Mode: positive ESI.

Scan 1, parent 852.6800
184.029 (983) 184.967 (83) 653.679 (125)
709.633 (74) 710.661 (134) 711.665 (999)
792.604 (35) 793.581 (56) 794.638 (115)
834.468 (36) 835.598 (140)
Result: Ion formula probably C50H95NO7P+. This scan alone may not settle the call. Retention time: 3307 s.

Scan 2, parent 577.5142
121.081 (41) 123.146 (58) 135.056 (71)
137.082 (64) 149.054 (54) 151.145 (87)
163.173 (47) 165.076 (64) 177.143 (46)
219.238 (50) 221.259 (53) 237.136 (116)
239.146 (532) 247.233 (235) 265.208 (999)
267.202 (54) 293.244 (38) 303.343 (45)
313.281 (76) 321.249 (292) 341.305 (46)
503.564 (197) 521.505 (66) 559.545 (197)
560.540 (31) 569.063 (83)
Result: Ion formula probably C37H69O4+. This scan alone may not settle the call. Retention time: 3335 s.

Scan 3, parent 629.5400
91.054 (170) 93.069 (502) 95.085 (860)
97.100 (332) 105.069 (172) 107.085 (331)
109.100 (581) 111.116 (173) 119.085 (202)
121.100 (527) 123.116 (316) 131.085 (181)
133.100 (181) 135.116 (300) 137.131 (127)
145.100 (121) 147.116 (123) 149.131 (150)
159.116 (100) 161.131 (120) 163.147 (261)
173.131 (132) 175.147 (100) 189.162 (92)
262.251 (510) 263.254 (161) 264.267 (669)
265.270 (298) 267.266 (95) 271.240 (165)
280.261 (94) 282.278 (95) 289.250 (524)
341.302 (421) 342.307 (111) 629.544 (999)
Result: Candidate ion formulas, none certain: C36H73N2O6+ 0.51. Under C36H73N2O6+: peaks explained: 341.302 C21H41O3+, 289.250 C20H33O+, 282.278 C18H36NO+, 280.261 C18H34NO+, 271.240 C20H31+, 267.266 C18H35O+, 264.267 C18H34N+, 262.251 C18H32N+, 189.162 C14H21+, 175.147 C13H19+, 173.131 C13H17+, 163.147 C12H19+, 161.131 C12H17+, 159.116 C12H15+, 149.131 C11H17+, 147.116 C11H15+, 145.100 C11H13+, 137.131 C10H17+, 135.116 C10H15+, 133.100 C10H13+, 131.085 C10H11+, 123.116 C9H15+, 121.100 C9H13+, 119.085 C9H11+, 111.116 C8H15+, 109.100 C8H13+, 107.085 C8H11+, 105.069 C8H9+, 97.100 C7H13+, 95.085 C7H11+, 93.069 C7H9+, 91.054 C7H7+. Retention time: 3326 s.

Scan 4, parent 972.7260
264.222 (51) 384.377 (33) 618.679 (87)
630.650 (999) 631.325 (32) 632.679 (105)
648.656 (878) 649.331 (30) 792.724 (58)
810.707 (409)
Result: Ion formula C54H102NO13+; adduct and structure open. This scan alone may not settle the call. Retention time: 3333 s.

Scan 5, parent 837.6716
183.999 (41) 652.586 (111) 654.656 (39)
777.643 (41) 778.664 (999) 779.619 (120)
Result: Probably SM 42:1;O2, C47H95N2O6P, as [M+Na]+. This scan alone may not settle the call. Retention time: 3326 s.
Peaks: 777.643 C46H91NaO5P+ (CH4N2O lost); 779.619 C45H89NaO6P+ (C2H6N2 lost)

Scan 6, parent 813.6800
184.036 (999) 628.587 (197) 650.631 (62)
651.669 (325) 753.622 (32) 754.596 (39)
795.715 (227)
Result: Ion formula probably C47H94N2O6P+. This scan alone may not settle the call. Retention time: 3338 s.
Peaks: 184.036 C4H11NO5P+; 651.669 C42H87N2O2+

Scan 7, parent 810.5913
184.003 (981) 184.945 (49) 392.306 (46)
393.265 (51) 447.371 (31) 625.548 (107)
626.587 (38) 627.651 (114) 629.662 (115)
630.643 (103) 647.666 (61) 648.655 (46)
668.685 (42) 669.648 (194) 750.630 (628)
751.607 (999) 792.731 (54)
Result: Ion formula probably C46H85NO8P+. This scan alone may not settle the call. Retention time: 3298 s.

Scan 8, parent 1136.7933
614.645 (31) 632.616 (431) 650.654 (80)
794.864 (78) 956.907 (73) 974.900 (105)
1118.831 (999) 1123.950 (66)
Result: Ion formula probably C60H114NO18+. This scan alone may not settle the call. Much of the strong signal is not assigned to this ion. Retention time: 3340 s.

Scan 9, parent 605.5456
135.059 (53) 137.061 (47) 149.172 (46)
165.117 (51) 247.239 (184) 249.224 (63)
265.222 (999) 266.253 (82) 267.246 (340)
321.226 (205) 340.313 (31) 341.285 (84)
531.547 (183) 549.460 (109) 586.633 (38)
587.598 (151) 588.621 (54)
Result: Ion formula probably C39H73O4+. Retention time: 3354 s.

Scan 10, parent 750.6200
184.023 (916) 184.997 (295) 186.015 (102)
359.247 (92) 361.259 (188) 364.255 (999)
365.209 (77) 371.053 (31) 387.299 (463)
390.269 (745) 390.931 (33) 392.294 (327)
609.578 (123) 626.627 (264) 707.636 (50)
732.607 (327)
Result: Ion formula probably C45H84NO7+. This scan alone may not settle the call. Retention time: 3288 s.

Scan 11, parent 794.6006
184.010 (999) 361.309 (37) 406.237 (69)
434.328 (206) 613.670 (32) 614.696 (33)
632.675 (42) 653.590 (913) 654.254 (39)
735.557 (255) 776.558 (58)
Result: Ion formula probably C46H85NO7P+. This scan alone may not settle the call. Retention time: 3320 s.

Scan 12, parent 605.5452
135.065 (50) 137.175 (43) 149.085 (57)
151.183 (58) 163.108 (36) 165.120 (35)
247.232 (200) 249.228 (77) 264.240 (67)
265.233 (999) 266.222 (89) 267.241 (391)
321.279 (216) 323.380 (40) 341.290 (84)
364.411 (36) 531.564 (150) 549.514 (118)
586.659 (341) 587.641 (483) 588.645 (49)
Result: Ion formula C39H73O4+; adduct and structure open. This scan alone may not settle the call. Retention time: 3283 s.

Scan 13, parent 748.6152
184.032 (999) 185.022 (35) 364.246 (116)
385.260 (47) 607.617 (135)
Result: Ion formula probably C42H87NO7P+. This scan alone may not settle the call. Retention time: 3311 s.

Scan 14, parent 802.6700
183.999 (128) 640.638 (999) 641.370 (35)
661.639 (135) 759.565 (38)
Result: Ion formula probably C46H92NO9+. This scan alone may not settle the call. Retention time: 3313 s.

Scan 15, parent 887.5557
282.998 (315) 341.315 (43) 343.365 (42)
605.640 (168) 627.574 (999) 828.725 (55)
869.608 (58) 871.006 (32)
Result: Ion formula C45H85NaO13P+; adduct and structure open. This scan alone may not settle the call. Retention time: 3344 s.

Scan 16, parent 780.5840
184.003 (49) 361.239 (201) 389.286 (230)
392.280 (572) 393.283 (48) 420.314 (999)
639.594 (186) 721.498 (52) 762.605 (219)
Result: Likely formula C45H82NO7P ([M+H]+, ion C45H83NO7P+). Class: Glycerophospholipids. This scan alone may not settle the call. Retention time: 3280 s.
Peaks: 361.239 C25H31NO+•

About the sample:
Organism: Homo sapiens
Acquired on: LTQ Orbitrap Velos
Preparation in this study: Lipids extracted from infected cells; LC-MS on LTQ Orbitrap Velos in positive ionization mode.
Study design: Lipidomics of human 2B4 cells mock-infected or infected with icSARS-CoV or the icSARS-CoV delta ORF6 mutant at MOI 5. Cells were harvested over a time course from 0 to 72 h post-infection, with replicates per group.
Dose: MOI 5
Strain: 2B4
Material: cells
Method: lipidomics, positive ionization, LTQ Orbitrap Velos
Treatment: mock infection
Time: 24 h post-infection
Data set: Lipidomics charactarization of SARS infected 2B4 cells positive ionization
